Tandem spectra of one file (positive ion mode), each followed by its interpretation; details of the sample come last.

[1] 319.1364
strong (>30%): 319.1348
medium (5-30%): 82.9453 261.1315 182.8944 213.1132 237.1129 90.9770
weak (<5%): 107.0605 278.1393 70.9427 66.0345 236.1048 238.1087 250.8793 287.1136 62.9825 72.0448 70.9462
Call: By mass alone: 107.0605 C6H7N2+, 72.0448 C3H6NO+, 66.0345 C4H4N+. tR 12.1 min.

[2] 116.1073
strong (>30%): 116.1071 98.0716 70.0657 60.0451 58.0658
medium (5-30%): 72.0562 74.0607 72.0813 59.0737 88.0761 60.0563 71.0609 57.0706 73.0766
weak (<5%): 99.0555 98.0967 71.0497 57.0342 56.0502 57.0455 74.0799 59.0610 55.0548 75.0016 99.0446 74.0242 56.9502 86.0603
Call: Ion formula C6H14NO+; adduct and structure open. (p = 1.00). tR 12.0 min.
Peaks: 56.0502 = C3H6N+ (loss of C3H8O); 57.0342 = C3H5O+ (loss of C3H9N); 57.0706 = C4H9+ (loss of C2H5NO); 58.0658 = C3H8N+ (loss of C3H6O); 60.0451 = C2H6NO+ (loss of C4H8); 70.0657 = C4H8N+ (loss of C2H6O); 71.0497 = C4H7O+ (loss of C2H7N); 72.0813 = C4H10N+ (loss of C2H4O); 74.0607 = C3H8NO+ (loss of C3H6); 88.0761 = C4H10NO+ (loss of C2H4); 98.0967 = C6H12N+ (loss of H2O); 116.1071 = precursor

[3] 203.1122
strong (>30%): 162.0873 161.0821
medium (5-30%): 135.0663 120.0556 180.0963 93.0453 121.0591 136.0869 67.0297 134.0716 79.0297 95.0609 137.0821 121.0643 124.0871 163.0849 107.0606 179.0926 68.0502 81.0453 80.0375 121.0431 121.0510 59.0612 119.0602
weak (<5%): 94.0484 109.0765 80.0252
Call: Ion formula C10H12N5+; adduct and structure open. What was isolated is the M+1 isotope of that ion. (p = 0.94). tR 11.9 min.

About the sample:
Instrument: Q Exactive
Sample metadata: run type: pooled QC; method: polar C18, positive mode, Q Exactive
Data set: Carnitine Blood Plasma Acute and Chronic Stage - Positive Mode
